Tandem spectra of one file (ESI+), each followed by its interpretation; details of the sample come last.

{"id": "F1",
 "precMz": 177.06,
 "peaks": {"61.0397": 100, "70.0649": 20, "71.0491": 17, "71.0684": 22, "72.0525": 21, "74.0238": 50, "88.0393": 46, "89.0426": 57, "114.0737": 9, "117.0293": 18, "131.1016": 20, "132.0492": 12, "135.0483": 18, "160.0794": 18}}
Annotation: No confident formula. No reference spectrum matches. Retention time: 766 s.

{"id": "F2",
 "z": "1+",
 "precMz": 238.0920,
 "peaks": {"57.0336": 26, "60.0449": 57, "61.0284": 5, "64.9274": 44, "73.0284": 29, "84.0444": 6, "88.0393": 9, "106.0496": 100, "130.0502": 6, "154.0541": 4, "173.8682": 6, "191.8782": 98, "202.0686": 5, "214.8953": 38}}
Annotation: Fragments with one fitting formula: 130.0502 C5H8NO3+, 106.0496 C3H8NO3+, 88.0393 C3H6NO2+, 84.0444 C4H6NO+, 73.0284 C3H5O2+, 61.0284 C2H5O2+, 60.0449 C2H6NO+, 57.0336 C3H5O+. No confident formula. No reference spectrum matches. Retention time: 767 s.

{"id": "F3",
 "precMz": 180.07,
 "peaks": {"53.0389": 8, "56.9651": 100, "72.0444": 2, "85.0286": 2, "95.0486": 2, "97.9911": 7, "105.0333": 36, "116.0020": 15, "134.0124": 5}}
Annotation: Likely calcium adduct ion: CaC8H14NO+. Retention time: 769 s.

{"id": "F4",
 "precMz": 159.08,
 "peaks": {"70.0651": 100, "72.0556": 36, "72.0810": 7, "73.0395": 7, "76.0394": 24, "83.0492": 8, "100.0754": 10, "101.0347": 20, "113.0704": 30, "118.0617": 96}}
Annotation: Fragments with one fitting formula: 83.0492 C5H7O+. No confident formula. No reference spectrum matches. Retention time: 769 s.

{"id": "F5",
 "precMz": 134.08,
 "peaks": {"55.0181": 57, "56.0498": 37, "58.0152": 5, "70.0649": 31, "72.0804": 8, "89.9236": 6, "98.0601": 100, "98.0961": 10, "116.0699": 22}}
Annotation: Fragments with one fitting formula: 72.0804 C4H10N+, 70.0649 C4H8N+, 56.0498 C3H6N+. No confident formula. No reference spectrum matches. Retention time: 771 s.

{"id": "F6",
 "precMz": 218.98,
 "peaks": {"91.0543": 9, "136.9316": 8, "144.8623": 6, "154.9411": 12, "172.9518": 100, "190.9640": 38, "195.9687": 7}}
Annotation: Reads as inorganic or metal-containing ion. Retention time: 771 s.

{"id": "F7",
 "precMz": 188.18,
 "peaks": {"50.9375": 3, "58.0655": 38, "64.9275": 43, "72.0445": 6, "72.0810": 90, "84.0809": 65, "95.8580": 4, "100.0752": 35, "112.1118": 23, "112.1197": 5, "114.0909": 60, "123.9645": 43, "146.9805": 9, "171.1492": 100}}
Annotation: No confident formula. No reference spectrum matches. Retention time: 774 s.

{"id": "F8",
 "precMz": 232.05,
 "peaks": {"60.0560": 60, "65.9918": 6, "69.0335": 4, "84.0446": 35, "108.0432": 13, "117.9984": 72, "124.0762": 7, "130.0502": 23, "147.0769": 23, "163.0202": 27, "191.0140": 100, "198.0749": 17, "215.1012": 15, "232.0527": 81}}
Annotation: Fragments with one fitting formula: 130.0502 C5H8NO3+, 124.0762 C7H10NO+, 84.0446 C4H6NO+. No confident formula. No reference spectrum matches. Retention time: 775 s.

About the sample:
Organism or sample type: Homo sapiens
MS platform: Q Exactive
Smoking: Smoker
Material: urine
Clinical group: resistant hypertension patients
Extract: chloroform/methanol/water (1:3:1)
Method: pHILIC, Q Exactive, positive mode MS/MS
Data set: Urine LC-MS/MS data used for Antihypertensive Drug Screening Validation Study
